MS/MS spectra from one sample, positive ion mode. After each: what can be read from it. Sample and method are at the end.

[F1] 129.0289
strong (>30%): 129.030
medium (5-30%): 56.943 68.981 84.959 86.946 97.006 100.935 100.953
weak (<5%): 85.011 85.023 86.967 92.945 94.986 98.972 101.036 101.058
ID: Reads as inorganic or metal-containing ion. A better scan would help confirm this. Elutes at 6.2 min.

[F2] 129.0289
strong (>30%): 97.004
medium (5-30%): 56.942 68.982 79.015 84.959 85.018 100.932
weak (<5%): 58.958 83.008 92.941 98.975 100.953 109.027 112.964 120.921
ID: Reads as inorganic or metal-containing ion. A better scan would help confirm this. Elutes at 7.0 min.

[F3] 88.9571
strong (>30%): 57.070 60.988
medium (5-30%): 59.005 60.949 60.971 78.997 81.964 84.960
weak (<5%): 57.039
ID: Reads as inorganic or metal-containing ion. Elutes at 7.9 min.

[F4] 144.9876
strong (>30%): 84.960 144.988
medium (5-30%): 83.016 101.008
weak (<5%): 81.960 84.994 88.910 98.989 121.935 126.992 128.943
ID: Reads as inorganic or metal-containing ion. Elutes at 8.3 min.

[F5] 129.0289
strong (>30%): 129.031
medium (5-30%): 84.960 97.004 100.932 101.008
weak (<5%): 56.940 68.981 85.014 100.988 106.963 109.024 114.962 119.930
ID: Reads as inorganic or metal-containing ion. Elutes at 19.0 min.

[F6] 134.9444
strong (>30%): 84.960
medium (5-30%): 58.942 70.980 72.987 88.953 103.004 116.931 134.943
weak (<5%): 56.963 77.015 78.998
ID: Reads as inorganic or metal-containing ion. Elutes at 19.1 min.

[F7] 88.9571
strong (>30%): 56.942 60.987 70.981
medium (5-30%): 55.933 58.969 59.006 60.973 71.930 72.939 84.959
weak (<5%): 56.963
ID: Reads as inorganic or metal-containing ion. Elutes at 19.3 min.

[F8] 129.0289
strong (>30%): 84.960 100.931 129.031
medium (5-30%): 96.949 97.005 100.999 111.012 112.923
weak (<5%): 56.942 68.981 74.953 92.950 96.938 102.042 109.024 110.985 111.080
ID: Reads as inorganic or metal-containing ion. Elutes at 20.0 min.

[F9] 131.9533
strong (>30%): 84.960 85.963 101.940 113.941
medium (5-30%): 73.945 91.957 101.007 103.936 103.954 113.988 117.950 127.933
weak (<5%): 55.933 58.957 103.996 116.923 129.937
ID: Reads as inorganic or metal-containing ion. Elutes at 20.5 min.

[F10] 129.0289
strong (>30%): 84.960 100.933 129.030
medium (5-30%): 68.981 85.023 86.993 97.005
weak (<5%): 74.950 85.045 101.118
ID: Reads as inorganic or metal-containing ion. A better scan would help confirm this. Elutes at 20.6 min.

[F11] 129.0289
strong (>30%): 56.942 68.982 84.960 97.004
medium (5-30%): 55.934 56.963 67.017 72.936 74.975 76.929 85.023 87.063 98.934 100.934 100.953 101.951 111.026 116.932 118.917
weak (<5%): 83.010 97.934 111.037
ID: Reads as inorganic or metal-containing ion. A better scan would help confirm this. Elutes at 21.6 min.

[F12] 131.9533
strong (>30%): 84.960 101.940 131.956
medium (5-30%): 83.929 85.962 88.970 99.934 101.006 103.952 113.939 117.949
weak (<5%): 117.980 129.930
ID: Reads as inorganic or metal-containing ion. Elutes at 23.7 min.

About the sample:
Source: Mus musculus
Instrument: 6545 Q-TOF LC/MS
Latitude and longitude as deposited: 40.00 N, 83.02 W
Health: healthy
Material: bronchoalveolar lavage fluid
Extract: chloroform-methanol-water (1:3:1)
Treatment: no ARDS, untreated
Dataset: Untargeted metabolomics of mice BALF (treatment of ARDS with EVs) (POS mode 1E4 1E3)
Keywords: BALF, Mouse, ARDS, lung inflammation, Extracellular vesicles
